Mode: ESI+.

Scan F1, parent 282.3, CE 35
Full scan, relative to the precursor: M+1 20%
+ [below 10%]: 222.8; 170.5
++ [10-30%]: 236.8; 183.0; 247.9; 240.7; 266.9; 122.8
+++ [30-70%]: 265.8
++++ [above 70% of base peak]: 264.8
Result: Best ion formula, uncertain: C18H36NO+. This spectrum alone may not be enough to confirm it. RT 61.3 min.

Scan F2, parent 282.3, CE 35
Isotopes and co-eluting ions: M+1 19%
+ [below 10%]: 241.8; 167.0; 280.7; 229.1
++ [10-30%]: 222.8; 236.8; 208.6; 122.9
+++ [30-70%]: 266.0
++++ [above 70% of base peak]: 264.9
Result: Best ion formula, uncertain: C18H36NO+. This spectrum alone may not be enough to confirm it. RT 61.6 min.

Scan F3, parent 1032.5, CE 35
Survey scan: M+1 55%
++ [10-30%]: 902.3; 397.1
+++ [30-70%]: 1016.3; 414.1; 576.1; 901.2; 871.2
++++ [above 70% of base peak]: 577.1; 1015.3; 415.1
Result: Best ion formula, uncertain: C50H82NO21+. This spectrum alone may not be enough to confirm it. RT 24.8 min.

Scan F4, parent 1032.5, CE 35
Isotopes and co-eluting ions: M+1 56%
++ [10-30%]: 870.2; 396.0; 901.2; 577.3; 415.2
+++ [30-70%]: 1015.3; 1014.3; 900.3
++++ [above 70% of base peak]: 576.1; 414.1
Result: Best ion formula, uncertain: C50H82NO21+. This spectrum alone may not be enough to confirm it. RT 24.8 min.

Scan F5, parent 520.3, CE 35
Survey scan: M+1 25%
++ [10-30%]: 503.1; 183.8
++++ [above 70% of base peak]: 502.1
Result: Best ion formula, uncertain: C26H51NO7P+. This spectrum alone may not be enough to confirm it. RT 45.0 min.

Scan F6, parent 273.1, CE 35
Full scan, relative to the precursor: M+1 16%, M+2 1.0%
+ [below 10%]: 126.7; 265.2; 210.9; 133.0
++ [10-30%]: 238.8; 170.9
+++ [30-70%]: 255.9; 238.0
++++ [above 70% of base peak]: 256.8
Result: Best ion formula, uncertain: C15H13O5+. This spectrum alone may not be enough to confirm it. RT 28.4 min.

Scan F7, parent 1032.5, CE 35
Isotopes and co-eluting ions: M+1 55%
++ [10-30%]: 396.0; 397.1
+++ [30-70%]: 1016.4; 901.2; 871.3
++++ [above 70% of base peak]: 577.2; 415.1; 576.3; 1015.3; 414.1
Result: Best ion formula, uncertain: C50H82NO21+. This spectrum alone may not be enough to confirm it. RT 24.9 min.

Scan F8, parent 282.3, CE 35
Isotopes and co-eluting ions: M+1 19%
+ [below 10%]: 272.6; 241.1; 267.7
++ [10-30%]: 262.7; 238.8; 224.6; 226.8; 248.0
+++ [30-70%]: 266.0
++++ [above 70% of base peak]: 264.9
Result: Best ion formula, uncertain: C18H36NO+. This spectrum alone may not be enough to confirm it. RT 61.5 min.

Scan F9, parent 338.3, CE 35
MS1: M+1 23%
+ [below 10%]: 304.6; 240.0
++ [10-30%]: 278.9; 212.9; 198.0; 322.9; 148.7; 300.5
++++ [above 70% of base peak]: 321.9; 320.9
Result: Best ion formula, uncertain: C22H44NO+. This spectrum alone may not be enough to confirm it. RT 74.5 min.

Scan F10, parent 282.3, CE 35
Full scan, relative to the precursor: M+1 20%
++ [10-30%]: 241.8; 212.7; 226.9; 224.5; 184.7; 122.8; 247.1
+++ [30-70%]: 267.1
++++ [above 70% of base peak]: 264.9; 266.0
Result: Best ion formula, uncertain: C18H36NO+. This spectrum alone may not be enough to confirm it. RT 61.4 min.

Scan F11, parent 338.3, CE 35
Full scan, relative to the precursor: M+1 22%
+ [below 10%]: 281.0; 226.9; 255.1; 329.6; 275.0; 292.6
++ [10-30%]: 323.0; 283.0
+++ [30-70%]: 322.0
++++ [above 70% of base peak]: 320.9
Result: Best ion formula, uncertain: C22H44NO+. This spectrum alone may not be enough to confirm it. RT 74.3 min.

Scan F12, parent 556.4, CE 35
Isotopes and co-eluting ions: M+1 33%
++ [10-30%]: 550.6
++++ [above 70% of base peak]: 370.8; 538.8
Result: Best ion formula, uncertain: C28H62NO9+. This spectrum alone may not be enough to confirm it. RT 53.3 min.

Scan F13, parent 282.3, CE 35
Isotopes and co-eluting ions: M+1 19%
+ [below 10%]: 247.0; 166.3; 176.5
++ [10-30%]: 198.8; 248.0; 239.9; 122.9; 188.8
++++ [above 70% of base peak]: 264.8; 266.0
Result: Best ion formula, uncertain: C18H36NO+. This spectrum alone may not be enough to confirm it. RT 61.6 min.

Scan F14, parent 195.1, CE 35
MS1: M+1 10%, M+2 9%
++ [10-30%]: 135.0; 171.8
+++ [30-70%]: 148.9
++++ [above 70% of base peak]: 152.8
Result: Best ion formula, uncertain: C8H11N4O2+. This spectrum alone may not be enough to confirm it. RT 43.2 min.

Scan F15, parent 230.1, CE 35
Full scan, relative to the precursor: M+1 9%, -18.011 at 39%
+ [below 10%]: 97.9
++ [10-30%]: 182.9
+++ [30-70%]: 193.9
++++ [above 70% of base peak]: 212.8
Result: Best ion formula, uncertain: C10H16NO5+. This spectrum alone may not be enough to confirm it. RT 29.3 min.

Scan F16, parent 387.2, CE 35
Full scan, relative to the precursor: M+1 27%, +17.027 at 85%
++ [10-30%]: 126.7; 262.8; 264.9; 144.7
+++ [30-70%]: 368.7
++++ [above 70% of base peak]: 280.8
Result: Best ion formula, uncertain: C22H27O6+. This spectrum alone may not be enough to confirm it. RT 36.3 min.

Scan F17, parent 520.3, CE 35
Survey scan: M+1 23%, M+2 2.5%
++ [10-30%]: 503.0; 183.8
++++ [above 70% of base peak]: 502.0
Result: Best ion formula, uncertain: C26H51NO7P+. This spectrum alone may not be enough to confirm it. RT 45.0 min.

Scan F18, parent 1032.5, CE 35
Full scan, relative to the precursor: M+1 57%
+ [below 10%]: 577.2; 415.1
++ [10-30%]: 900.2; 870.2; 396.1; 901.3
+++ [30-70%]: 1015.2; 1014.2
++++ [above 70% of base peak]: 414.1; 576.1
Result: Best ion formula, uncertain: C50H82NO21+. This spectrum alone may not be enough to confirm it. RT 24.9 min.

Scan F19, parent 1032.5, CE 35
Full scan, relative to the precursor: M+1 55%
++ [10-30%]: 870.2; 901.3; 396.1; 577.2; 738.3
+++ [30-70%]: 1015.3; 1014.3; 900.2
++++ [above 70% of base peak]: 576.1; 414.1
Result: Best ion formula, uncertain: C50H82NO21+. This spectrum alone may not be enough to confirm it. RT 24.9 min.

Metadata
Species named by the depositors: Solanum lycopersicum
Mass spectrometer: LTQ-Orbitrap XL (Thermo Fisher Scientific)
Sample: cultivar: Micro-Tom; tissue: fruit; dev stage: stage 1 fruit
Project: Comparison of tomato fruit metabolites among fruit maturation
